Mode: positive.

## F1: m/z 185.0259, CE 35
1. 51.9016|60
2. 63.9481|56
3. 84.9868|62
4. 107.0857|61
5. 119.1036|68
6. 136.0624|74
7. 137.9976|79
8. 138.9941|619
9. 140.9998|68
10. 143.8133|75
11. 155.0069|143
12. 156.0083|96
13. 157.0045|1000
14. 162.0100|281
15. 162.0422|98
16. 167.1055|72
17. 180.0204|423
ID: No formula scored well. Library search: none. Elutes at 18.4 min.

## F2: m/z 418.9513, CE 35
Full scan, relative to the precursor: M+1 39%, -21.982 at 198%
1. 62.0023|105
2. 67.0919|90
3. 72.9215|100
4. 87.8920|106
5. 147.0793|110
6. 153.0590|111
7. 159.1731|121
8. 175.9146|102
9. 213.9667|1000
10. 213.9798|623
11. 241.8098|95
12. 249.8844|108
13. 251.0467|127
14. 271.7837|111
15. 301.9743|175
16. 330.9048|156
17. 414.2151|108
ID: Reads as inorganic or metal-containing ion. (p = 0.65). Elutes at 21.4 min.

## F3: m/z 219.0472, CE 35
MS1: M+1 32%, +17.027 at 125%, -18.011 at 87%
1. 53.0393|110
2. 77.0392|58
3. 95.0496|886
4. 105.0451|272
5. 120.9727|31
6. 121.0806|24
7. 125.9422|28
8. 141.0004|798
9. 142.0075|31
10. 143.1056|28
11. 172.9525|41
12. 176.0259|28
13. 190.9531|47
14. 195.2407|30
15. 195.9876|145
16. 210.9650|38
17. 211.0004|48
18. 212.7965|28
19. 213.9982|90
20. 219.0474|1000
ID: Losses from the precursor: C6H6 to 141.0004. Fragments with one fitting formula: 95.0496 C6H7O+, 77.0392 C6H5+. No formula scored well. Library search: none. Elutes at 24.2 min.

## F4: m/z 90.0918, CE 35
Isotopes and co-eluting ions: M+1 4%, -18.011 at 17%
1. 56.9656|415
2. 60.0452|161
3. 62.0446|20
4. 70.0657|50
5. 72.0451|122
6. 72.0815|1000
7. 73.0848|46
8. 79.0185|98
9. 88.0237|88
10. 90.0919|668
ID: Losses from the precursor: H2O to 72.0815. Fragments with one fitting formula: 72.0815 C4H10N+. No formula scored well. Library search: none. Elutes at 24.9 min.

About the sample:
MS platform: Q Exactive
Sample metadata: material: marine particulate matter on filter; latitude and longitude as deposited: 48.15 N, 123.01 W; setting: Puget Sound seawater, 8 m depth, summer; time: 0 hours; dose: 90 nM; treatment: 13C7,15N-labelled homarine; method: HILIC positive mode DDA
Project: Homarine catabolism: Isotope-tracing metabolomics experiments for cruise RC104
